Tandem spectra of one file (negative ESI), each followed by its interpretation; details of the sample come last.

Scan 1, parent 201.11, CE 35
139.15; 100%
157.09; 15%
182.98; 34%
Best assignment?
Tentative composition C10H17O4-. This scan alone may not settle the call. tR 55.9 min.

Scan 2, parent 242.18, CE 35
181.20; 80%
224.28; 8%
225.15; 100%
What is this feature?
Tentative composition C13H24NO3-. This scan alone may not settle the call. tR 62.1 min.

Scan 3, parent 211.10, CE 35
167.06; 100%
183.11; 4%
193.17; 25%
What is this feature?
Tentative composition C11H15O4-. This scan alone may not settle the call. tR 61.0 min.

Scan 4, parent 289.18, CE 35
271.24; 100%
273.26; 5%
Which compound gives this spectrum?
Tentative composition C15H29O3S-. This scan alone may not settle the call. tR 58.5 min.

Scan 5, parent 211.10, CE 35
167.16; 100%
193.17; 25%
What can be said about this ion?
Tentative composition C11H15O4-. This scan alone may not settle the call. tR 61.0 min.

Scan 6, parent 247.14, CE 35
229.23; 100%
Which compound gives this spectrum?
Composition C12H23O3S-; not identified further. This scan alone may not settle the call. tR 56.2 min.

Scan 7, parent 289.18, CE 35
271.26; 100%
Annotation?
Tentative composition C15H29O3S-. This scan alone may not settle the call. tR 58.3 min.

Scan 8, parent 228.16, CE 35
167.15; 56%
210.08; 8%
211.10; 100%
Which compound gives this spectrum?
Tentative composition C12H22NO3-. This scan alone may not settle the call. tR 57.7 min.

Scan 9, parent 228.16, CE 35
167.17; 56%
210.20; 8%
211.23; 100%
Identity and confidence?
Tentative composition C12H22NO3-. This scan alone may not settle the call. tR 57.7 min.

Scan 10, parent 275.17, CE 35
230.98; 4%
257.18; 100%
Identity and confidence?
Tentative composition C14H27O3S-. This scan alone may not settle the call. tR 56.0 min.

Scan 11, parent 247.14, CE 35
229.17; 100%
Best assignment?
Composition C12H23O3S-; not identified further. This scan alone may not settle the call. tR 56.1 min.

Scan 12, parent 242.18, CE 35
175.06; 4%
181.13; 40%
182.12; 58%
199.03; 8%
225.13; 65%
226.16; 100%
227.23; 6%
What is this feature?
Tentative composition C13H24NO3-. This scan alone may not settle the call. tR 62.2 min.

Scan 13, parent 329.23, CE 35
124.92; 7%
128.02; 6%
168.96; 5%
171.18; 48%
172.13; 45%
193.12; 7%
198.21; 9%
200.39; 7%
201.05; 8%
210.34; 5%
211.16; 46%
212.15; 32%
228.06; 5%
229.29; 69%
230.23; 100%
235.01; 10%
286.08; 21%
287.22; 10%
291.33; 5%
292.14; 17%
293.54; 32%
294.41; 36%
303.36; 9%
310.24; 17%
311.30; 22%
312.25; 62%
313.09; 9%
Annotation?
Tentative composition C18H33O5-. This scan alone may not settle the call. tR 61.8 min.

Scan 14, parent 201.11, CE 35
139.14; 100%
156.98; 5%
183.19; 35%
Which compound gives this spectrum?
Tentative composition C10H17O4-. This scan alone may not settle the call. The spectrum may be mixed. tR 55.9 min.

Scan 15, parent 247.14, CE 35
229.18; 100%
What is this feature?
Tentative composition C12H23O3S-. This scan alone may not settle the call. tR 58.2 min.

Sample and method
Acquired on: LTQ-FT (Thermo Fisher Scientific)
Sample: blank injection
Dataset: LC-MS analysis of parsley
